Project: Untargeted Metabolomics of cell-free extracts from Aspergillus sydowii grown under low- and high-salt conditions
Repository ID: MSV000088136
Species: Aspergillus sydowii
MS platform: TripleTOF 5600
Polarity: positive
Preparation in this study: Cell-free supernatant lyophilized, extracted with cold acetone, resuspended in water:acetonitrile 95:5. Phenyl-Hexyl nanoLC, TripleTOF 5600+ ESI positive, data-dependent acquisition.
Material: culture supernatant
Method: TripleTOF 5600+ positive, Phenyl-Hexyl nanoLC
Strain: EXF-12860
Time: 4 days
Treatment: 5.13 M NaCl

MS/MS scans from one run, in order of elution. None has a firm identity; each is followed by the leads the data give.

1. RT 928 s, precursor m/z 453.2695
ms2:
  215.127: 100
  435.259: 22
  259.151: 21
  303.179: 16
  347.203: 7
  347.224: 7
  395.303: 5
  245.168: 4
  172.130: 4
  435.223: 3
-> Ion formula probably C21H41O10+. Another ion of the same compound would help confirm this.
Peak assignments: m/z 215.127 C11H19O4+ | m/z 303.179 C15H27O6+ (C6H14O4 lost) | m/z 435.259 C21H39O9+ (H2O lost)

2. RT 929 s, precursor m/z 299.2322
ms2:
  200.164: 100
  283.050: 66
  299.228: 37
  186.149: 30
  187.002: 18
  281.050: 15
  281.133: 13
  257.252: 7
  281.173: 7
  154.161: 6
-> Likely magnesium adduct ion: MgC18H31N2+.

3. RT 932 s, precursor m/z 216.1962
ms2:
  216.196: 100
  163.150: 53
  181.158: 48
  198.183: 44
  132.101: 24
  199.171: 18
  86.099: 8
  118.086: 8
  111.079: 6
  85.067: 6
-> C12H26NO2+; most likely C12H25NO2 as [M+H]+. No structure assigned. A better scan would help confirm this.
Possible structures for C12H25NO2 [M+H]+ (probability): 12-hydroxydodecanamide, NC(=O)CCCCCCCCCCCO (0.15) | 12-Aminododecanoic acid, NCCCCCCCCCCCC(=O)O (0.04) | something else (0.81)
Peak assignments: m/z 118.086 C5H12NO2+ (C7H14 lost) | m/z 163.150 C12H19+ (2 H2O + NH3 lost) | m/z 181.158 C12H21O+ (H2O + NH3 lost) | m/z 199.171 C12H23O2+ (NH3 lost) | m/z 216.196 precursor

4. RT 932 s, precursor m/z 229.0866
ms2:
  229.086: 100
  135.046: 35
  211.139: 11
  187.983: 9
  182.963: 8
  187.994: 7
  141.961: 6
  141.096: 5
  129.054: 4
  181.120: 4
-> C14H13O3+; most likely C14H12O3 as [M+H]+. No structure assigned.

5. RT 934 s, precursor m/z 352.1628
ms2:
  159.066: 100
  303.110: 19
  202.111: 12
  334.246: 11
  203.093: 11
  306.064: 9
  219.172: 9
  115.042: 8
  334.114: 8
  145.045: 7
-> Unknown.

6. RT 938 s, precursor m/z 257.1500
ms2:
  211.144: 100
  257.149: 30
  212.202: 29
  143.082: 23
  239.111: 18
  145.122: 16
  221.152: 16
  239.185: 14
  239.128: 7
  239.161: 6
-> C12H21N2O4+; most likely C12H20N2O4 as [M+H]+. No structure assigned. Likely class: Carboxylic acids and derivatives.
Possible structures for C12H20N2O4 [M+H]+ (probability): 2-amino-3-(4-hexyl-3-oxo-1,2-oxazol-5-yl)propanoic acid, CCCCCCc1c(CC(N)C(=O)O)o[nH]c1=O (0.38) | something else (0.62)
Peak assignments: m/z 143.082 C6H11N2O2+ (C6H10O2 lost) | m/z 145.122 C8H17O2+ (C4H4N2O2 lost) | m/z 211.144 C11H19N2O2+ (CH2O2 lost) | m/z 257.149 precursor

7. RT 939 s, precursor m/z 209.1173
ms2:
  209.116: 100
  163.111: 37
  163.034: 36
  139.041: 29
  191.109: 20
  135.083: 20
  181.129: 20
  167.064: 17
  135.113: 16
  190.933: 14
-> Precursor loses CH2O2 to 163.111.

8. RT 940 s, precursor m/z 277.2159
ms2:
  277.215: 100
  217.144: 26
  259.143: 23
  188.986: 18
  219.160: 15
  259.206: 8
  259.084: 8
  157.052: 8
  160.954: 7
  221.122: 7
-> Ion formula probably C18H29O2+. A better scan would help confirm this.

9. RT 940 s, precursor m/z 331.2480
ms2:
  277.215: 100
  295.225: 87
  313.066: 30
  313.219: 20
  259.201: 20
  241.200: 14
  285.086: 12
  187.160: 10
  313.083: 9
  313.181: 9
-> Ion formula probably C18H35O5+.

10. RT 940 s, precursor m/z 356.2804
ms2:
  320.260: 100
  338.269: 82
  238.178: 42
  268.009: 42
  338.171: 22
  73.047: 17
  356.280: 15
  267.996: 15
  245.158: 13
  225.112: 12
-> Ion formula probably C20H38NO4+.
Possible structures for C20H37NO4 [M+H]+ (probability): CCCCCC(O)CCC1CN(C)C(=O)C1CCCCCCC(=O)O (0.14) | CCCCCC(O)CCC1CCCC(=O)N1CCCCCCC(=O)O (0.09) | CC1C(O)CCC2CC(CCCCCCCC(O)CC(=O)O)CCN21 (0.04) | something else (0.73)
Peak assignments: m/z 320.260 C20H34NO2+ (2 H2O lost) | m/z 338.269 C20H36NO3+ (H2O lost) | m/z 356.280 precursor

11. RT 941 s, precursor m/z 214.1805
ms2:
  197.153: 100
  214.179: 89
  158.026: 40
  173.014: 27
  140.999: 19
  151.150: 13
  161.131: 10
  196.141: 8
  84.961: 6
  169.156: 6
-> Ion formula probably C12H24NO2+. This spectrum alone may not be enough to confirm it.

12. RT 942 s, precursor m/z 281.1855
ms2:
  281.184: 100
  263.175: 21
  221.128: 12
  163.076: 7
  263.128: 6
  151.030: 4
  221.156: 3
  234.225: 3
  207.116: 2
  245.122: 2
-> Tentative formulas, best first: C15H25N2O3+ 0.89. If right, neutral C15H24N2O3, [M+H]+. Assuming C15H25N2O3+: fragments: 263.175 C15H23N2O2+, 221.128 C12H17N2O2+, 163.076 C10H11O2+. Precursor loses H2O to 263.175.

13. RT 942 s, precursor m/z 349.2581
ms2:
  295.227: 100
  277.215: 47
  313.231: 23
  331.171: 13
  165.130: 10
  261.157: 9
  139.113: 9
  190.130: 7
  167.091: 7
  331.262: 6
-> Tentative formulas, best first: C18H37O6+ 0.17. Precursor loses 3 H2O to 295.227.

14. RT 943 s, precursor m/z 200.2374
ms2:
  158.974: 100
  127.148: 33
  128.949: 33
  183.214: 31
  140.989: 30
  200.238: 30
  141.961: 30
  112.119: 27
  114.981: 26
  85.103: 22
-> Ion formula probably C13H30N+.

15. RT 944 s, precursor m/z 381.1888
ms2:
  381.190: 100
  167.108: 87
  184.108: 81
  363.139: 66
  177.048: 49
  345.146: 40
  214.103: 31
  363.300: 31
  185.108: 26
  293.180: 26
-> Low-mass fragments fit 167.108 C10H15O2+.
